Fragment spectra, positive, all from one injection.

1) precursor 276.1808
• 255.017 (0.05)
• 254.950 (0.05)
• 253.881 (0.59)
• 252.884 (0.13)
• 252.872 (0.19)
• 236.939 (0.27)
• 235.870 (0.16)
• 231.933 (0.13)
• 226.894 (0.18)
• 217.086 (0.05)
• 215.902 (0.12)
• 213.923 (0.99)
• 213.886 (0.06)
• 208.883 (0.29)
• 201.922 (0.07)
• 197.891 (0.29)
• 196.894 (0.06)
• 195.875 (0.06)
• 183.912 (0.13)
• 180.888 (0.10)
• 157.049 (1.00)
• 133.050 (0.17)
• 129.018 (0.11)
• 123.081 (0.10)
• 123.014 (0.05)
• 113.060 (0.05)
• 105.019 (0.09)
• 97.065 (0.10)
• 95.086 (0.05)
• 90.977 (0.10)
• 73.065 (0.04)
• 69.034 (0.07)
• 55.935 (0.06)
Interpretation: Ion C13H26NO5+, likely [M+NH4]+ of C13H22O5; structure open. Some main peaks are unassigned, so the spectrum may be mixed. Retention time: 217 s.

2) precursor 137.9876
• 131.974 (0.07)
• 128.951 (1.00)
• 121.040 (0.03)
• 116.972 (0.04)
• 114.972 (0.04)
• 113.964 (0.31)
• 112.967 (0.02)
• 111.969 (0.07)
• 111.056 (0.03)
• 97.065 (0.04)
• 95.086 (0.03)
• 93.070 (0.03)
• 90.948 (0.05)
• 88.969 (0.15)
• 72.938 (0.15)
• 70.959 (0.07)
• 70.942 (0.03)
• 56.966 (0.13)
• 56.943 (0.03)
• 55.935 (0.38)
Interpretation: Likely inorganic or metal-containing ion. Retention time: 218 s.

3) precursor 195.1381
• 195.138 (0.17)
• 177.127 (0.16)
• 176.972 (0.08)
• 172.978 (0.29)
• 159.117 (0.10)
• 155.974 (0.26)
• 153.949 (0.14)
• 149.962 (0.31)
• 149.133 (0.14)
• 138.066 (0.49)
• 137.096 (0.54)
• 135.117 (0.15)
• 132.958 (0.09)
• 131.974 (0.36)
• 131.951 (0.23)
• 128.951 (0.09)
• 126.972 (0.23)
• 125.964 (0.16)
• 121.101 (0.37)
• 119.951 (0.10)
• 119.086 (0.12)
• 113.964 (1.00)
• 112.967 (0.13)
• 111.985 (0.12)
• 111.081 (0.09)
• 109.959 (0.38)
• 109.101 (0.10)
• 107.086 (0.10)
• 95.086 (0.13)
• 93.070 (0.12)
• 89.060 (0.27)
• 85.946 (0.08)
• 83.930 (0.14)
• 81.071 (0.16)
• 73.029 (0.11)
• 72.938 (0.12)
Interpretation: Ion C12H19O2+, likely [M+H]+ of C12H18O2; structure open. Retention time: 215 s.

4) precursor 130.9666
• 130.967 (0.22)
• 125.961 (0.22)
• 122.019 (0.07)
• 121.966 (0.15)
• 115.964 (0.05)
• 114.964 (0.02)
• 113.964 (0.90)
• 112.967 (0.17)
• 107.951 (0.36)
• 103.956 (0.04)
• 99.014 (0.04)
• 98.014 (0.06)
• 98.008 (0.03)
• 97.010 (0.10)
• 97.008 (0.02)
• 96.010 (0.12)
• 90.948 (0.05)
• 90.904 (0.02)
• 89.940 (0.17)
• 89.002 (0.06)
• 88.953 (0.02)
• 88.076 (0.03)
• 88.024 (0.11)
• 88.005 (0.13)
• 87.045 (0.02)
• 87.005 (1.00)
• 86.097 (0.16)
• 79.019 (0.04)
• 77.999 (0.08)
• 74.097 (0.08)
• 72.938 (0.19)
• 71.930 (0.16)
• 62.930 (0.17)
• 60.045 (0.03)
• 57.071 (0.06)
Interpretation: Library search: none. No formula scored well. Retention time: 223 s.

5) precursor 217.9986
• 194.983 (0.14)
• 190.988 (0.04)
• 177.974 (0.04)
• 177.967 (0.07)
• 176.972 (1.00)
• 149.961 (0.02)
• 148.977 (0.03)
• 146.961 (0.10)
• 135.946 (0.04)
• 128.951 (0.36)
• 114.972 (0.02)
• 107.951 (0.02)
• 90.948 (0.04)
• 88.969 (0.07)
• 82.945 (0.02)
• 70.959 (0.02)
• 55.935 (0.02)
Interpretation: Likely inorganic or metal-containing ion. Retention time: 222 s.

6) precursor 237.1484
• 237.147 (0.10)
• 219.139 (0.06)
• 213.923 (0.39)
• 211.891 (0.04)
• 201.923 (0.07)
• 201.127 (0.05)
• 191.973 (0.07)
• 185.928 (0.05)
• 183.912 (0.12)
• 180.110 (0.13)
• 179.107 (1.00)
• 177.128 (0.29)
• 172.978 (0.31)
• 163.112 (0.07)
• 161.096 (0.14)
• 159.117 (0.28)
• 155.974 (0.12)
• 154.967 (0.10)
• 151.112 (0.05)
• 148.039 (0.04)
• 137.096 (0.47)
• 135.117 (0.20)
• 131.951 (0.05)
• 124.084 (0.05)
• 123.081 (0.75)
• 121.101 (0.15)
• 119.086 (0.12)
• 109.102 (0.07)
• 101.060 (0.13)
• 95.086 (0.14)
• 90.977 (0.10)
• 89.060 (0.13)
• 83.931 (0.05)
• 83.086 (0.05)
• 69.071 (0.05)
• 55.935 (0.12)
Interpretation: Ion C14H21O3+, likely [M+H]+ of C14H20O3; structure open. Retention time: 217 s.
Annotated peaks: 69.071 C5H9+ | 83.086 C6H11+ | 95.086 C7H11+ | 101.060 C5H9O2+ | 109.102 C8H13+ | 119.086 C9H11+ | 121.101 C9H13+ | 123.081 C8H11O+ | 135.117 C10H15+ | 137.096 C9H13O+ | 151.112 C10H15O+ (C4H6O2 lost) | 159.117 C12H15+ (C2H6O3 lost) | 161.096 C11H13O+ (C3H8O2 lost) | 163.112 C11H15O+ (C3H6O2 lost) | 177.128 C12H17O+ (C2H4O2 lost) | 179.107 C11H15O2+ (C3H6O lost) | 201.127 C14H17O+ (2 H2O lost) | 219.139 C14H19O2+ (H2O lost) | 237.147 C14H21O3+ precursor
Candidates for C14H20O3 [M+H]+, with the chance of each: CC(=O)C=C(C)C12OOC(C=C1C)CC2(C)C (47%) | CC(=O)C=C(C)C12OC1(C)C1OC1CC2(C)C (12%) | 4-[5-(4-oxopentan-2-yl)furan-2-yl]pentan-2-one, CC(=O)CC(C)c1ccc(C(C)CC(C)=O)o1 (10%) | not listed (31%)

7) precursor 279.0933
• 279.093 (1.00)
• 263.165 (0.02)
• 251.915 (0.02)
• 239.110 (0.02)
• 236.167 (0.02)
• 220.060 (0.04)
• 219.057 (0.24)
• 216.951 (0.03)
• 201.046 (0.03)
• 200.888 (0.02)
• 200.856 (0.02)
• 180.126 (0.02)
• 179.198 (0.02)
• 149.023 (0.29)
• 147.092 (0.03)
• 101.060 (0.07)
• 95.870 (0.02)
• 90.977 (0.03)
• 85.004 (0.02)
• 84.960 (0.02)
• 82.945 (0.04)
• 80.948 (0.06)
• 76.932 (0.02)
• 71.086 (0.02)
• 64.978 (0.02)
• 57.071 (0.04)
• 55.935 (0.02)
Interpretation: Composition C18H16OP+; not identified further. This scan alone may not settle the call. Retention time: 220 s.

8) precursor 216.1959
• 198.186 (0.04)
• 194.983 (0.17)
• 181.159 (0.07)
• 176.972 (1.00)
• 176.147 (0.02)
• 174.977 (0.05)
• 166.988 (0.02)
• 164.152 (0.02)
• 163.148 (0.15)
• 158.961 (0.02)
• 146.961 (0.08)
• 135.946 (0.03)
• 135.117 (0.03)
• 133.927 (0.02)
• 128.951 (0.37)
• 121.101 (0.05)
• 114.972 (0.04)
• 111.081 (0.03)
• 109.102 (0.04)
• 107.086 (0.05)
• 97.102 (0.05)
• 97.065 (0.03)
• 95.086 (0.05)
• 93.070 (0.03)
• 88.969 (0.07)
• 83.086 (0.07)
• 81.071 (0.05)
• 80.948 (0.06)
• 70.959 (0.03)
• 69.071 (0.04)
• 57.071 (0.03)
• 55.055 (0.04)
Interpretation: Composition C12H26NO2+; not identified further. Some main peaks are unassigned, so the spectrum may be mixed. Retention time: 214 s.

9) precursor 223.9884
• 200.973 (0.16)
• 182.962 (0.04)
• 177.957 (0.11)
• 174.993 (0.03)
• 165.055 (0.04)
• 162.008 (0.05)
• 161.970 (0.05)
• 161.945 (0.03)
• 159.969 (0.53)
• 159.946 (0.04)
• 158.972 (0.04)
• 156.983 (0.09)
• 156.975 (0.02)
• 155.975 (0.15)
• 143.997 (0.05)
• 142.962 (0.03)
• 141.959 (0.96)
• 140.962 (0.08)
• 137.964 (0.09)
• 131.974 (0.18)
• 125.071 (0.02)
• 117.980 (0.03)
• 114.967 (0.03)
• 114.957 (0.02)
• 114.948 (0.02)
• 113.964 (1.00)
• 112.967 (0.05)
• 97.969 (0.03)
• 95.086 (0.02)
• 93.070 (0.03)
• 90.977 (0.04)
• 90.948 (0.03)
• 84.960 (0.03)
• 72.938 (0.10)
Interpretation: Likely inorganic or metal-containing ion. Retention time: 222 s.

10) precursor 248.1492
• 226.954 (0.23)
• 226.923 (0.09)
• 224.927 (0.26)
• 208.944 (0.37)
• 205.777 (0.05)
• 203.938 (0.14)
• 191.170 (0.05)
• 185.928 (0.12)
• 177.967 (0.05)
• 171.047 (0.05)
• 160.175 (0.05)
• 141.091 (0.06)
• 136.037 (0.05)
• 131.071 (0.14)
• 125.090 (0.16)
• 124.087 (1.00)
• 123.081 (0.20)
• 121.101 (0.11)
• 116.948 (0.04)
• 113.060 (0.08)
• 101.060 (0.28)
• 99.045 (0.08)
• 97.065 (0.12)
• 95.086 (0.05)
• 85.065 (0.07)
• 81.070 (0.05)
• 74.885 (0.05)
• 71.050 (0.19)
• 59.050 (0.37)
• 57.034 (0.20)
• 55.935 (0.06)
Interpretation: Best ion formula, uncertain: C12H26NS2+. The call may need more than this one scan. Some main peaks are unassigned, so the spectrum may be mixed. Retention time: 216 s.

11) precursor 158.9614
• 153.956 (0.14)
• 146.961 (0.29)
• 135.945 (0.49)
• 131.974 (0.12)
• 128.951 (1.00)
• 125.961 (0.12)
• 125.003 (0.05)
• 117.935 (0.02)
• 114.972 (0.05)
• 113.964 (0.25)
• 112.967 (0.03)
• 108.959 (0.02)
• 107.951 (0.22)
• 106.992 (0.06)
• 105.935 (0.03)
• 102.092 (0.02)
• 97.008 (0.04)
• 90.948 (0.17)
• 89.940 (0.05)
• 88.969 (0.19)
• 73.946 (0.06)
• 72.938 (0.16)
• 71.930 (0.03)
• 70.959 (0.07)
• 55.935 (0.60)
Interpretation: Likely inorganic or metal-containing ion. Retention time: 217 s.

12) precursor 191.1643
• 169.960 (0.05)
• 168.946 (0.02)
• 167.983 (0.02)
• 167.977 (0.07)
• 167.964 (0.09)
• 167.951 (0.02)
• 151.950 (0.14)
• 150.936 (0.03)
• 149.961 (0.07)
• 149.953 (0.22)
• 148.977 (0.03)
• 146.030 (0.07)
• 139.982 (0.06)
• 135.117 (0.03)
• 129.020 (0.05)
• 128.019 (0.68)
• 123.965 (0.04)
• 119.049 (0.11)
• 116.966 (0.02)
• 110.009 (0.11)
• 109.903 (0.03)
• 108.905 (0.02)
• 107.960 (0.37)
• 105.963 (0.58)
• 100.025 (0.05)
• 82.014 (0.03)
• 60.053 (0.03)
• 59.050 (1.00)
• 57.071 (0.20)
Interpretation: Ion C10H23O3+, likely [M+H]+ of C10H22O3; structure open. Some main peaks are unassigned, so the spectrum may be mixed. Retention time: 220 s.

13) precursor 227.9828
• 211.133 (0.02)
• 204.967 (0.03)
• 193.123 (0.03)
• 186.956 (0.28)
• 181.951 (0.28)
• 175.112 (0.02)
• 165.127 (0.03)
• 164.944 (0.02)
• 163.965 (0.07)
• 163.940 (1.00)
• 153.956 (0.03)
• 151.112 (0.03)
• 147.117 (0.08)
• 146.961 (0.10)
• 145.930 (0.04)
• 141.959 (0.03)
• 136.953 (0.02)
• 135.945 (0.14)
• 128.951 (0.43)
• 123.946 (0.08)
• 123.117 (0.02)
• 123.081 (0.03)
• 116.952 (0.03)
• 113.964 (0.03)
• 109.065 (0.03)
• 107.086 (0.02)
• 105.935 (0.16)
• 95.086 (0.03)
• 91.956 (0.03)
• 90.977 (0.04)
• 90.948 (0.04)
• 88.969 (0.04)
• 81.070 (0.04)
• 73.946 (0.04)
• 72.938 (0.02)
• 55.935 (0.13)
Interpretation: Likely inorganic or metal-containing ion. Retention time: 219 s.

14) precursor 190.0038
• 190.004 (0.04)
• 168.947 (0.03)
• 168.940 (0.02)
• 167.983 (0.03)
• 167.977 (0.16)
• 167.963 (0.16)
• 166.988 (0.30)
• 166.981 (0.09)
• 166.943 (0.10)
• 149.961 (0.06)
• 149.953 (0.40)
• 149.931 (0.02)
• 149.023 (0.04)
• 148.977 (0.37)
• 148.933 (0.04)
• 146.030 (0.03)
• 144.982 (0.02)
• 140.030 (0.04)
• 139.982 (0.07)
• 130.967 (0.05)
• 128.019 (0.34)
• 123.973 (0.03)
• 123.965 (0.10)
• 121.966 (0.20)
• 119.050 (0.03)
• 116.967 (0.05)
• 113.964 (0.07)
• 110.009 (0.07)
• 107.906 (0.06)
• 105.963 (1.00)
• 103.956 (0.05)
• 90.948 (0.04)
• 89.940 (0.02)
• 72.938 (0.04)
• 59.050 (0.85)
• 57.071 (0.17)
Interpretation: Likely inorganic or metal-containing ion. Retention time: 218 s.

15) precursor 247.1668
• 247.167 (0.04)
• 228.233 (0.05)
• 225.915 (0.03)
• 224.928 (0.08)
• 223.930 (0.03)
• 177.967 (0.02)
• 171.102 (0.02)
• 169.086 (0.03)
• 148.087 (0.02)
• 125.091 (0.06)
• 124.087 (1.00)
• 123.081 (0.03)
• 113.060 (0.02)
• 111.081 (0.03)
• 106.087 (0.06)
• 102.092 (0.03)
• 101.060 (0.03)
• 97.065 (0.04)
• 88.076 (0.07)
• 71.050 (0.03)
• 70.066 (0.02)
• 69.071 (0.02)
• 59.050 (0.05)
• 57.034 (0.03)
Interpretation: Best ion formula, uncertain: C12H19N6+. This scan alone may not settle the call. Retention time: 223 s.
Annotated peaks: 124.087 C6H10N3+ | 247.167 C12H19N6+ precursor

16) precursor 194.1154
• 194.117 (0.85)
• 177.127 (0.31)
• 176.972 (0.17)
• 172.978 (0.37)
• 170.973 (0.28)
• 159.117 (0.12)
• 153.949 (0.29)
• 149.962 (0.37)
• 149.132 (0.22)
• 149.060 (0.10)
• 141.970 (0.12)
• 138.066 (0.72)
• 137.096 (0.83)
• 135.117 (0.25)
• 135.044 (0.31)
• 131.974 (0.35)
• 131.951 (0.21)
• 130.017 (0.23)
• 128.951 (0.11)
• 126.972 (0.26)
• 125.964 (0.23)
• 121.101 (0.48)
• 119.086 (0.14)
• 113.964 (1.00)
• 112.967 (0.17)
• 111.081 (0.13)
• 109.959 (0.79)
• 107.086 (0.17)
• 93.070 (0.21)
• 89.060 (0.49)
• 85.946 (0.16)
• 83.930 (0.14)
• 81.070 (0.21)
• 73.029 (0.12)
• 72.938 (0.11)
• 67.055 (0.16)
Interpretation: Likely inorganic or metal-containing ion. This scan alone may not settle the call. Retention time: 215 s.

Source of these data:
Acquired on: Q Exactive
Study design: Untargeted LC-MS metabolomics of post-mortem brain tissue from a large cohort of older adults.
Run type: blank
Data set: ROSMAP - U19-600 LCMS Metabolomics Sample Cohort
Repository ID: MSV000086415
